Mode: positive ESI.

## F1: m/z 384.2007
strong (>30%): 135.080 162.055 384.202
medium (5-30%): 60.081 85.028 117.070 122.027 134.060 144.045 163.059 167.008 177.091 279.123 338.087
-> By mass alone: 135.080 C9H11O+, 117.070 C9H9+, 85.028 C4H5O2+, 60.081 C3H10N+. Retention time: 1.7 min.

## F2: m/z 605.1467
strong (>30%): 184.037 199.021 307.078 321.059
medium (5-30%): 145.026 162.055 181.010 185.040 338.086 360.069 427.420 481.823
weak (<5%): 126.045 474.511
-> Best ion formula, uncertain: C26H30NaO15+. Retention time: 1.7 min.
Peak formulas, by exact mass: 145.026: C7H6NaO2+; 181.010: C6H6NaO5+; 184.037: C8H8O5+•; 199.021: C6H8NaO6+; 307.078: C13H16NaO7+; 321.059: C13H14NaO8+

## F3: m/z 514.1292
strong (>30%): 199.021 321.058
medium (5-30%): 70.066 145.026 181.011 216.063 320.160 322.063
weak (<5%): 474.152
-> Tentative formulas, best first: C16H30NNaO14P+ (90% of fragment height). By mass alone: 70.066 C4H8N+. Retention time: 1.7 min.

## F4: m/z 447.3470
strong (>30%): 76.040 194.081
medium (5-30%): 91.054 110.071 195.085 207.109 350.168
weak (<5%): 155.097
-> By mass alone: 110.071 C5H8N3+, 91.054 C7H7+, 76.040 C2H6NO2+. Retention time: 1.8 min.

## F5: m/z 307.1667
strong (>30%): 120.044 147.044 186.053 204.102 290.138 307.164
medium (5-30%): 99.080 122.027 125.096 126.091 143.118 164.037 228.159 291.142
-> Best ion formula, uncertain: C16H23N2O4+. Retention time: 1.8 min.
Peak formulas, by exact mass: 99.080: C6H11O+; 120.044: C7H6NO+; 125.096: C8H13O+; 126.091: C7H12NO+; 143.118: C7H15N2O+; 147.044: C9H7O2+; 204.102: C12H14NO2+; 290.138: C16H20NO4+ loss of NH3; 307.164: C16H23N2O4+ precursor

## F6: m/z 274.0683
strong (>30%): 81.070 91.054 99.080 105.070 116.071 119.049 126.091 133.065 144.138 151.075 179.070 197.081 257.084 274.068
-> Likely 2-(phenylcarbonylamino)pentanedioic acid, O=C(O)CCC(NC(=O)c1ccccc1)C(=O)O (C12H13NO5, [M+Na]+). Class: Carboxylic acids and derivatives. Another ion of the same compound would help confirm this. Retention time: 1.8 min.
Peak formulas, by exact mass: 81.070: C6H9+; 91.054: C7H7+; 99.080: C6H11O+; 105.070: C8H9+; 116.071: C5H10NO2+; 119.049: C8H7O+; 133.065: C9H9O+; 151.075: C9H11O2+; 179.070: C10H11O3+ loss of C2H2NNaO2; 197.081: C10H13O4+ loss of C2NNaO; 274.068: C12H13NNaO5+ precursor

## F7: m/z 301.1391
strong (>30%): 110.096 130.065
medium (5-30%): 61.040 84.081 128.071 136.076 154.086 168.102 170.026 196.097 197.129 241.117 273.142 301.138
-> Ion formula C13H21N2O6+; adduct and structure open. Class: Carboxylic acids and derivatives. This scan alone may not settle the call. Retention time: 1.9 min.
Peak formulas, by exact mass: 84.081: C5H10N+; 110.096: C7H12N+; 128.071: C6H10NO2+; 130.065: C9H8N+; 136.076: C8H10NO+; 154.086: C8H12NO2+; 168.102: C9H14NO2+; 196.097: C10H14NO3+; 197.129: C10H17N2O2+; 241.117: C11H17N2O4+ loss of C2H4O2; 301.138: C13H21N2O6+ precursor

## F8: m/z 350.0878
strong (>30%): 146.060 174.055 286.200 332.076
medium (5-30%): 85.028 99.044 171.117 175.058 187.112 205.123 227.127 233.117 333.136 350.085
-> Precursor loses H2O to 332.076, C6H8O6 to 174.055. By mass alone: 99.044 C5H7O2+, 85.028 C4H5O2+. Retention time: 1.9 min.

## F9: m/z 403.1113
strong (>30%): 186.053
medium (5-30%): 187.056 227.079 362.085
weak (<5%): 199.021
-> Tentative formulas, best first: C17H20N2NaO8+ (94% of fragment height). Retention time: 1.9 min.

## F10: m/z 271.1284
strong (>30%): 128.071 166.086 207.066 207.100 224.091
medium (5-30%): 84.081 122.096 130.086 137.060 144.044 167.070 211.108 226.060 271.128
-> Tentative formulas, best first: C12H19N2O5+ (79% of fragment height). Precursor loses C2H4O2 to 211.108. By mass alone: 128.071 C6H10NO2+, 122.096 C8H12N+, 84.081 C5H10N+. Retention time: 2.0 min.

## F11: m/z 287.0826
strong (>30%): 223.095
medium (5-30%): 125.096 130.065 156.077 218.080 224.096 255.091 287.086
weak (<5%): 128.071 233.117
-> By mass alone: 156.077 C6H10N3O2+, 130.065 C9H8N+. Retention time: 2.1 min.

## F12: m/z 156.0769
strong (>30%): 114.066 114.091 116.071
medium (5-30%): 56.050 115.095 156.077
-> C6H10N3O2+; most likely C6H9N3O2 as [M+H]+. No structure assigned. Retention time: 2.2 min.

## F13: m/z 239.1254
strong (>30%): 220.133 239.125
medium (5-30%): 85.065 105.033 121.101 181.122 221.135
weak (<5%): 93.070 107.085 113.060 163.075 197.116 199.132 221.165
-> By mass alone: 113.060 C6H9O2+, 85.065 C5H9O+. Retention time: 2.2 min.

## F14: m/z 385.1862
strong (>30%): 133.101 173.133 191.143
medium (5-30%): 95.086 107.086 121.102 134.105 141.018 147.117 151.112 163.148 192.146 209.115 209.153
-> C19H29O8+; most likely C19H28O8 as [M+H]+. No structure assigned. Class: Fatty Acyls. Retention time: 2.3 min.
Peak formulas, by exact mass: 95.086: C7H11+; 107.086: C8H11+; 121.102: C9H13+; 133.101: C10H13+; 141.018: C6H5O4+; 147.117: C11H15+; 151.112: C10H15O+; 163.148: C12H19+; 173.133: C13H17+; 191.143: C13H19O+; 209.153: C13H21O2+
Ranked candidates for C19H28O8 [M+H]+: 13% CC1=CC(=O)CC(C)(C)C1C=CC(C)OC1OC(C(=O)O)C(O)C(O)C1O (in silico); 87% none of these

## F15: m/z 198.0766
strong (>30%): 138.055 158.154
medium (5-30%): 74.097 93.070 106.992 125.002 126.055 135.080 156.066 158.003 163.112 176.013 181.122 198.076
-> Best ion formula, uncertain: C9H12NO4+. Retention time: 2.3 min.
Peak formulas, by exact mass: 93.070: C7H9+; 126.055: C6H8NO2+ loss of C3H4O2; 138.055: C7H8NO2+ loss of C2H4O2; 156.066: C7H10NO3+ loss of C2H2O; 198.076: C9H12NO4+ precursor

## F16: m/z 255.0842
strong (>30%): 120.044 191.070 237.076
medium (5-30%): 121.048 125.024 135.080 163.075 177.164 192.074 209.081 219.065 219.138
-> Tentative formulas, best first: C6H16N4O5P+ (79% of fragment height). Retention time: 2.3 min.

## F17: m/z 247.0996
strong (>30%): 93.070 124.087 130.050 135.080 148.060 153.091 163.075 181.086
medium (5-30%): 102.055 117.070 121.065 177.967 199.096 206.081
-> Precursor loses CH4S to 199.096. By mass alone: 117.070 C9H9+, 93.070 C7H9+. Retention time: 2.3 min.

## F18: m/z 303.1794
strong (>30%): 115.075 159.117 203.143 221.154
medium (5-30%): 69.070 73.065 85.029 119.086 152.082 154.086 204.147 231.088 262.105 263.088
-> C15H27O6+; most likely C15H26O6 as [M+H]+. No structure assigned. Retention time: 2.4 min.
Peak formulas, by exact mass: 69.070: C5H9+; 73.065: C4H9O+; 85.029: C4H5O2+; 115.075: C6H11O2+; 119.086: C9H11+; 159.117: C12H15+; 203.143: C14H19O+; 221.154: C14H21O2+ loss of CH6O4

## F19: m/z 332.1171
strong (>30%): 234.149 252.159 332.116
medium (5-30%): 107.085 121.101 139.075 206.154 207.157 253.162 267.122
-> Tentative formulas, best first: C14H22NO6S+ (77% of fragment height). Precursor loses SO3 to 252.159. By mass alone: 121.101 C9H13+, 107.085 C8H11+. Retention time: 2.4 min.

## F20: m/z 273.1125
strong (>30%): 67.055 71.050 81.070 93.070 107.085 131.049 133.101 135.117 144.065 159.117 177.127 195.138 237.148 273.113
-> Best ion formula, uncertain: C16H17O4+. Retention time: 2.5 min.
Peak formulas, by exact mass: 67.055: C5H7+; 71.050: C4H7O+; 81.070: C6H9+; 93.070: C7H9+; 107.085: C8H11+; 131.049: C9H7O+; 133.101: C10H13+; 159.117: C12H15+; 273.113: C16H17O4+ precursor

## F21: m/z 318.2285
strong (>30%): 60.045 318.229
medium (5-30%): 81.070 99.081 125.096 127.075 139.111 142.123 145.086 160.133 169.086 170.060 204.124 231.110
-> Tentative formulas, best first: C16H32NO5+ (86% of fragment height). If right, neutral C16H31NO5, [M+H]+. Assuming C16H32NO5+: fragments: 204.124 C9H18NO4+, 169.086 C9H13O3+, 160.133 C8H18NO2+, 145.086 C7H13O3+, 142.123 C8H16NO+, 139.111 C9H15O+, 127.075 C7H11O2+, 125.096 C8H13O+, 99.081 C6H11O+, 81.070 C6H9+, 60.045 C2H6NO+. Retention time: 2.7 min.

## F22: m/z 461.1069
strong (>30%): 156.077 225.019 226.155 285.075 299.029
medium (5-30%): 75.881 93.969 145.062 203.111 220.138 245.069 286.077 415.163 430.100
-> Precursor loses C6H8O6 to 285.075. By mass alone: 156.077 C6H10N3O2+. Retention time: 2.7 min.

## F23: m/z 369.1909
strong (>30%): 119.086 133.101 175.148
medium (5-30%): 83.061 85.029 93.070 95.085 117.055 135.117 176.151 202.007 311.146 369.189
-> Best ion formula, uncertain: C19H29O7+. Retention time: 2.8 min.
Peak formulas, by exact mass: 85.029: C4H5O2+; 93.070: C7H9+; 95.085: C7H11+; 117.055: C5H9O3+; 119.086: C9H11+; 133.101: C10H13+; 135.117: C10H15+; 175.148: C13H19+; 369.189: C19H29O7+ precursor

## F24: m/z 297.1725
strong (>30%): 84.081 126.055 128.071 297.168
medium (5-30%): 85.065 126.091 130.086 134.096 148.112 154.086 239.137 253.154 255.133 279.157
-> By mass alone: 148.112 C10H14N+, 134.096 C9H12N+, 85.065 C5H9O+, 84.081 C5H10N+. Retention time: 2.8 min.

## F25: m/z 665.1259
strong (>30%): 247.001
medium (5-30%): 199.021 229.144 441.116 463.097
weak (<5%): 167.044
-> Tentative formulas, best first: C34H26NaO13+ (88% of fragment height). Retention time: 2.8 min.

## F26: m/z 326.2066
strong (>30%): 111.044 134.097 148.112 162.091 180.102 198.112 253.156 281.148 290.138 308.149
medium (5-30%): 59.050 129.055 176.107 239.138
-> Precursor loses C2H7N to 281.148. By mass alone: 148.112 C10H14N+, 134.097 C9H12N+, 129.055 C6H9O3+, 59.050 C3H7O+. Retention time: 2.8 min.

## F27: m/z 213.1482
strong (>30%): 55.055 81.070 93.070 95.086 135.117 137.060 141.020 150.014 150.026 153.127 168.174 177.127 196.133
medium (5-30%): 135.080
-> Ion formula C12H21O3+; adduct and structure open. Much of the strong signal is not assigned to this ion. Retention time: 2.8 min.

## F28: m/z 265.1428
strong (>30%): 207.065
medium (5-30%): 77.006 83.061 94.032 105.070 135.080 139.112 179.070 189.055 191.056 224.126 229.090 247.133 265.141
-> Best ion formula, uncertain: C15H21O4+. This scan alone may not settle the call. Retention time: 2.8 min.
Peak formulas, by exact mass: 105.070: C8H9+; 135.080: C9H11O+; 139.112: C9H15O+; 179.070: C10H11O3+ loss of C5H10O; 207.065: C11H11O4+ loss of C4H10; 247.133: C15H19O3+ loss of H2O; 265.141: C15H21O4+ precursor
Ranked candidates for C15H20O4 [M+H]+: 12% neopentalenolactone D, CC1OC(=O)CC2C(C(=O)O)=CC3CC(C)(C)CC312; 4% Penarine D, CC1CCC2C=C(C(=O)O)C3CC(C)(C(=O)O)CC123; 4% Santonic acid, CC1C(=O)CC2C3(C)CCC2(C(C)C(=O)O)C(=O)C13; 3% CC1(C)CC2C3OC(CO)(CC4=C3COC4=O)C2C1; 77% none of these

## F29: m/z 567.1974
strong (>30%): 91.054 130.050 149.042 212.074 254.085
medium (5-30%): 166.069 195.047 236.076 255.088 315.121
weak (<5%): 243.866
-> Best ion formula, uncertain: C27H33F2N2O7S+. Retention time: 2.9 min.
Peak formulas, by exact mass: 91.054: C7H7+; 130.050: C5H8NO3+
Ranked candidates for C27H32F2N2O7S [M+H]+: 35% COc1ccc(OC)c(C(F)(F)C(=O)NC(C(=O)NC(CC(=O)O)C(=O)CSCc2ccccc2)C(C)C)c1; 65% none of these

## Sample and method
Organism: Rattus norvegicus
Acquired on: Q Exactive
Preparation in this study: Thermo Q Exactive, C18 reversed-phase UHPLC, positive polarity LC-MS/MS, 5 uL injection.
Method: C18 RP-UHPLC, Q Exactive, positive mode
Material: urine
Keywords: Urine, Plasma, metabolomics
Accession: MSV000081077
